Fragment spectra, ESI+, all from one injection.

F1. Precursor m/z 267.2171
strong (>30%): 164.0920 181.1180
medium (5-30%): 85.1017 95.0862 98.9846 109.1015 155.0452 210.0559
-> Unknown. RT 5.0 min.

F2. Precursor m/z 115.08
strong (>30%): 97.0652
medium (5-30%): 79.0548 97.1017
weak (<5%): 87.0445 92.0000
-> No confident match or formula. RT 5.1 min.

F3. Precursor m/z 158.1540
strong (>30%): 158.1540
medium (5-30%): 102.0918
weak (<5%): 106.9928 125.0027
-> Fragments with one fitting formula: 102.0918 C5H12NO+. RT 5.2 min.

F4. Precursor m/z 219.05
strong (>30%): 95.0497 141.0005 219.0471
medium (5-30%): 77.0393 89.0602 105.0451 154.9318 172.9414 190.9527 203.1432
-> Fragments with one fitting formula: 105.0451 C6H5N2+, 89.0602 C4H9O2+, 77.0393 C6H5+. RT 5.2 min.

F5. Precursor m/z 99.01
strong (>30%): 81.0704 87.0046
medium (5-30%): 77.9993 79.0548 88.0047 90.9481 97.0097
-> No confident match or formula. RT 5.4 min.

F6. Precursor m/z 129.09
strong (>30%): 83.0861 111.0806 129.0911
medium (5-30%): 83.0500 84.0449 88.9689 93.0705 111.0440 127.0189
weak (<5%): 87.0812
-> Fragments with one fitting formula: 111.0806 C7H11O+, 84.0449 C4H6NO+, 83.0861 C6H11+, 83.0500 C5H7O+. RT 5.4 min.

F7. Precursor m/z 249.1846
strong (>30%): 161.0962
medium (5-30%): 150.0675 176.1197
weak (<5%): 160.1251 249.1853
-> No confident match or formula. RT 5.5 min.

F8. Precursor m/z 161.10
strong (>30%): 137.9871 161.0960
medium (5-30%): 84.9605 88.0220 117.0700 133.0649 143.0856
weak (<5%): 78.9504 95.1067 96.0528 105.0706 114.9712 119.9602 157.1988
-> No confident match or formula. RT 5.5 min.

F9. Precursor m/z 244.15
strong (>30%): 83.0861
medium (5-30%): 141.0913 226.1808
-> Fragments with one fitting formula: 83.0861 C6H11+. RT 6.1 min.

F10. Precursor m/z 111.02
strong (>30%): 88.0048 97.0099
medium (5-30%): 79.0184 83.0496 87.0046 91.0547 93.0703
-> Unassigned. RT 6.2 min.

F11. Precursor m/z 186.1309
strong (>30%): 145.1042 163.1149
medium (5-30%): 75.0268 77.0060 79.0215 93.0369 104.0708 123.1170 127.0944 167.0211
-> Fragments with one fitting formula: 123.1170 C9H15+. RT 6.3 min.

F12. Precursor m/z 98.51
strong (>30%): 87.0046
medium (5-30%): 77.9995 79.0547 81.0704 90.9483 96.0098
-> Not annotated. RT 6.4 min.

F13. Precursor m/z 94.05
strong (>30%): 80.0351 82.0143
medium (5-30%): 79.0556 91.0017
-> Likely magnesium adduct ion: MgC4H8N+. RT 6.8 min.

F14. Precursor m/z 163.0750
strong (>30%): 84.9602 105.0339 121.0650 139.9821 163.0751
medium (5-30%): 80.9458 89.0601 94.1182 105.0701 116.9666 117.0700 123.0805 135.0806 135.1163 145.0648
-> Fragments with one fitting formula: 121.0650 C8H9O+, 117.0700 C9H9+, 105.0701 C8H9+, 89.0601 C4H9O2+. RT 6.9 min.

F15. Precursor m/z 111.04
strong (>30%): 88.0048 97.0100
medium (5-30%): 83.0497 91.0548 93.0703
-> Not annotated. RT 6.9 min.

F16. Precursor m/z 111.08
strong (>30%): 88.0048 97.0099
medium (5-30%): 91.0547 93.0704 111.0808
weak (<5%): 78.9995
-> Fragments with one fitting formula: 93.0704 C7H9+. RT 7.1 min.

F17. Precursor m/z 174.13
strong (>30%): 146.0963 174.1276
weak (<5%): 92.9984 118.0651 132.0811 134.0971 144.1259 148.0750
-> Fragments with one fitting formula: 134.0971 C9H12N+, 132.0811 C9H10N+. RT 7.6 min.

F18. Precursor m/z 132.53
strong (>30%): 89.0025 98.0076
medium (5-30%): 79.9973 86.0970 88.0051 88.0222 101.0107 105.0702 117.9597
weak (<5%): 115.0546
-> No confident match or formula. RT 7.6 min.

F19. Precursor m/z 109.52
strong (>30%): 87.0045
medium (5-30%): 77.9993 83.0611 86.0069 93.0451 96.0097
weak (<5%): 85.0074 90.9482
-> Not annotated. RT 8.3 min.

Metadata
Mass spectrometer: Q Exactive
Study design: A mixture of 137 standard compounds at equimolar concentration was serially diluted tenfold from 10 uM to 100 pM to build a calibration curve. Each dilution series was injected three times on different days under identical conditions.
Sample: material: mixture of 137 standard compounds; method: Q Exactive; dose: 100 pM; run type: standard
Study: 137 Standarts QE No Background
Tags: Calibration Curve, 137 Standards
